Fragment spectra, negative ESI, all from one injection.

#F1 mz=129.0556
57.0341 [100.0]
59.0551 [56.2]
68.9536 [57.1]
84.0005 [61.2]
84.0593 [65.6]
Ion formula C6H9O3-; adduct and structure open. This scan alone may not settle the call. Some main peaks are unassigned, so the spectrum may be mixed. RT = 19.2 min Energy setting: 35.

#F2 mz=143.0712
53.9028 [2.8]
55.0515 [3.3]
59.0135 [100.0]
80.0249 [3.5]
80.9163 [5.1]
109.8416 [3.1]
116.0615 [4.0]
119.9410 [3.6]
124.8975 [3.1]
C7H11O3-; most likely C7H12O3 as [M-H]-. No structure assigned. This scan alone may not settle the call. (p = 0.82) The spectrum may be mixed. RT = 19.2 min Energy setting: 35.

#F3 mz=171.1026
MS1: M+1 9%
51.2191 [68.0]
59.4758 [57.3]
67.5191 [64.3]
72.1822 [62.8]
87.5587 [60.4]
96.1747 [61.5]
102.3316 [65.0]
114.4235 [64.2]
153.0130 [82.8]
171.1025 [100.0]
Best ion formula, uncertain: C9H15O3-. This scan alone may not settle the call. Some main peaks are unassigned, so the spectrum may be mixed. RT = 19.2 min Energy setting: 35.

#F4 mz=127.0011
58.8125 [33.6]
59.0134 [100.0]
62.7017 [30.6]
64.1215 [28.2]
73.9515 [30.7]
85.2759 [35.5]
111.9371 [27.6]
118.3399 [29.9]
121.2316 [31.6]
Best ion formula, uncertain: C3H4NaO4-. This ion alone may not settle the call. Some main peaks are unassigned, so the spectrum may be mixed. RT = 19.2 min Energy setting: 35.

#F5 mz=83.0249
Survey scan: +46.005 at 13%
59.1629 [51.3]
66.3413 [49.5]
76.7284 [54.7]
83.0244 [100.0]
Best ion formula, uncertain: C3H3N2O-. This scan alone may not settle the call. Some main peaks are unassigned, so the spectrum may be mixed. RT = 19.2 min Energy setting: 35.

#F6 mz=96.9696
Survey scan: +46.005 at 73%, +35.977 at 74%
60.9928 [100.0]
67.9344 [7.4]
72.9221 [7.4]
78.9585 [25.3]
Precursor loses H2O to 78.9585, HCl to 60.9928. Best ion formula, uncertain: CH2ClO3-. This scan alone may not settle the call. (p = 0.87). RT = 19.2 min Energy setting: 35.
Structure candidates, most likely first: 21% chloromethanetriol, OC(O)(O)Cl as [M-H]- | 12% Carbonic acid, O=C(O)O as [M+Cl]- | 67% something else

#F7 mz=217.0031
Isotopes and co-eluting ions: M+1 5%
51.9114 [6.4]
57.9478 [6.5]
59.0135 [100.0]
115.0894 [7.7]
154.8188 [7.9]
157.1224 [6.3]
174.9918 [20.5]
Precursor loses C2H2O to 174.9918. No formula scored well. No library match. RT = 19.2 min Energy setting: 35.

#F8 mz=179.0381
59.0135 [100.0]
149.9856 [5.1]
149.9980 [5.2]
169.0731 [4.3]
C6H11O4S-; most likely C6H12O4S as [M-H]-. No structure assigned. This scan alone may not settle the call. (p = 0.79). RT = 19.2 min Energy setting: 35.

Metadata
Organism: Vibrio cholerae
Instrument: Thermo Fusion Orbitrap
Study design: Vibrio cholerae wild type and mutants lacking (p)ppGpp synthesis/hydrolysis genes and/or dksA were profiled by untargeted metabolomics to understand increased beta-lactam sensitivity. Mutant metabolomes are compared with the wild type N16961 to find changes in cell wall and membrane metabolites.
Sample: strain: N16961 background; material: bacterial cells; method: hilic neg; sample source: Bacterial origin; factor: mutanat
Study: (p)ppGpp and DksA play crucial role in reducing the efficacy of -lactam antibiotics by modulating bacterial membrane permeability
